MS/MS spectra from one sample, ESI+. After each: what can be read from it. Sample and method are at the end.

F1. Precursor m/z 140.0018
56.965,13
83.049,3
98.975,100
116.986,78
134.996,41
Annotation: Reads as inorganic or metal-containing ion. Eluted at 37.4 min.

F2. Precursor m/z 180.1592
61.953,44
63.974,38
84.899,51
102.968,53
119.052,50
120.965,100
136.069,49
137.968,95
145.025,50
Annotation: Reads as inorganic or metal-containing ion. This scan alone may not settle the call. Eluted at 37.4 min.

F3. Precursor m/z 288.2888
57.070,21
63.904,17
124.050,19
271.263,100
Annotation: [M+NH4]+ of C17H34O2; a weak lead is FA 17:0, CCCCCCCCCCCCCCCCC(=O)O or something close to it. Eluted at 37.4 min.
Candidates for C17H34O2 [M+NH4]+, with the chance of each: 0.48 FA 17:0, CCCCCCCCCCCCCCCCC(=O)O; 0.52 none of these
Peaks: 57.070: C4H9+; 271.263: C17H35O2+ loss of NH3

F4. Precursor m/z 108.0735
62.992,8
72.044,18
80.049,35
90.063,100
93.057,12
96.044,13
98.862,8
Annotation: Best ion formula, uncertain: C4H11O3+. What was isolated is the M+1 isotope of that ion. Eluted at 37.4 min.

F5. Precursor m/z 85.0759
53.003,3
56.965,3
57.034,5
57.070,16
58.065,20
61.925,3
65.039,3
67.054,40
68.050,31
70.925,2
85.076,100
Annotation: Likely formula C4H8N2 ([M+H]+, ion C4H9N2+). Eluted at 37.4 min.

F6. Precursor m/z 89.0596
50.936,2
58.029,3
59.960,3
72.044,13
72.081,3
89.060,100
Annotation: Best ion formula, uncertain: C4H9O2+. Eluted at 37.4 min.

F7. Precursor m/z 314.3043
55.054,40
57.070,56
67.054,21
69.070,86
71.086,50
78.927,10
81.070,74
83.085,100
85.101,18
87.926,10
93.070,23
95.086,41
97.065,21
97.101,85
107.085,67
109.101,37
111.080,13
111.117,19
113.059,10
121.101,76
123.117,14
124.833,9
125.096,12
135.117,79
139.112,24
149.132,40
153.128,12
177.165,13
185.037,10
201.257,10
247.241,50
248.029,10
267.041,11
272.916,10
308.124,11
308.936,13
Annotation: Likely formula C19H36O2 ([M+NH4]+, ion C19H40NO2+). Class: Fatty Acyls. Eluted at 37.4 min.
Peaks: 55.054: C4H7+; 57.070: C4H9+; 67.054: C5H7+; 69.070: C5H9+; 71.086: C5H11+; 81.070: C6H9+; 83.085: C6H11+; 85.101: C6H13+; 93.070: C7H9+; 95.086: C7H11+; 97.065: C6H9O+; 97.101: C7H13+; 107.085: C8H11+; 109.101: C8H13+; 111.080: C7H11O+; 111.117: C8H15+; 113.059: C6H9O2+; 121.101: C9H13+; 123.117: C9H15+; 125.096: C8H13O+; 135.117: C10H15+; 139.112: C9H15O+; 149.132: C11H17+; 153.128: C10H17O+; 247.241: C18H31+ loss of CH9NO2

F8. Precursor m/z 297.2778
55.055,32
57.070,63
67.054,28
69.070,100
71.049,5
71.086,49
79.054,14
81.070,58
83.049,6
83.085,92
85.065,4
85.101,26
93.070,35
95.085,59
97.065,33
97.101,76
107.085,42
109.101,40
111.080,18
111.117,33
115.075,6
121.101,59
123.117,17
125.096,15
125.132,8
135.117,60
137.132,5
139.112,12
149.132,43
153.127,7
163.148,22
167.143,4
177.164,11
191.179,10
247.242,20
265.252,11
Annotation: A weak lead: FA 18:1 methyl ester, C19H36O2, [M+H]+. Eluted at 37.4 min.
Peaks: 55.055: C4H7+; 57.070: C4H9+; 67.054: C5H7+; 69.070: C5H9+; 71.049: C4H7O+; 71.086: C5H11+; 79.054: C6H7+; 81.070: C6H9+; 83.049: C5H7O+; 83.085: C6H11+; 85.065: C5H9O+; 85.101: C6H13+; 93.070: C7H9+; 95.085: C7H11+; 97.065: C6H9O+; 97.101: C7H13+; 107.085: C8H11+; 109.101: C8H13+; 111.080: C7H11O+; 111.117: C8H15+; 115.075: C6H11O2+; 121.101: C9H13+; 123.117: C9H15+; 125.096: C8H13O+; 125.132: C9H17+; 135.117: C10H15+; 137.132: C10H17+; 139.112: C9H15O+; 149.132: C11H17+; 153.127: C10H17O+; 163.148: C12H19+; 167.143: C11H19O+; 247.242: C18H31+ loss of CH6O2; 265.252: C18H33O+ loss of CH4O

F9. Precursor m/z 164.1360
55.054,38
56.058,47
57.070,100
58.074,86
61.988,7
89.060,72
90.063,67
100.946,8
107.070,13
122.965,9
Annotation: Formula: undetermined. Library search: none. Eluted at 37.5 min.

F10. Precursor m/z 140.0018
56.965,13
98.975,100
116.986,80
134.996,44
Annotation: Reads as inorganic or metal-containing ion. Eluted at 37.5 min.

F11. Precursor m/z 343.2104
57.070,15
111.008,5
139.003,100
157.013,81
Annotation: [M+H]+ of C18H30O6; a weak lead is tributyl (Z)-prop-1-ene-1,2,3-tricarboxylate, CCCCOC(=O)C=C(CC(=O)OCCCC)C(=O)OCCCC or something close to it. Class: Carboxylic acids and derivatives. Eluted at 37.5 min.
Peaks: 57.070: C4H9+; 111.008: C5H3O3+; 157.013: C6H5O5+

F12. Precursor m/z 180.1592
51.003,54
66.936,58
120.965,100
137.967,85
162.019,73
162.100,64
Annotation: Reads as inorganic or metal-containing ion. This scan alone may not settle the call. Eluted at 37.5 min.

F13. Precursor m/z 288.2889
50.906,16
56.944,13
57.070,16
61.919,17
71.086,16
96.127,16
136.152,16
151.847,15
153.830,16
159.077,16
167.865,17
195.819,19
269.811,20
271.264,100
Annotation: Composition C17H38NO2+; not identified further. Eluted at 37.5 min.

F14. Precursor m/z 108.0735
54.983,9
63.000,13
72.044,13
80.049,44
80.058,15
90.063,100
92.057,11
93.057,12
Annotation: Best ion formula, uncertain: C4H11O3+. What was isolated is the M+1 isotope of that ion. Eluted at 37.5 min.

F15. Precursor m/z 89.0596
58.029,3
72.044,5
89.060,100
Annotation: Best ion formula, uncertain: C4H9O2+. Another ion of the same compound would help confirm this. Eluted at 37.6 min.

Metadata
Sample origin: Mus musculus
Mass spectrometer: Thermo Exactive Plus Orbitrap
Method: HILIC, positive mode
Time: 9 h
Material: bone marrow-derived macrophages
Genotype: wild type
Treatment: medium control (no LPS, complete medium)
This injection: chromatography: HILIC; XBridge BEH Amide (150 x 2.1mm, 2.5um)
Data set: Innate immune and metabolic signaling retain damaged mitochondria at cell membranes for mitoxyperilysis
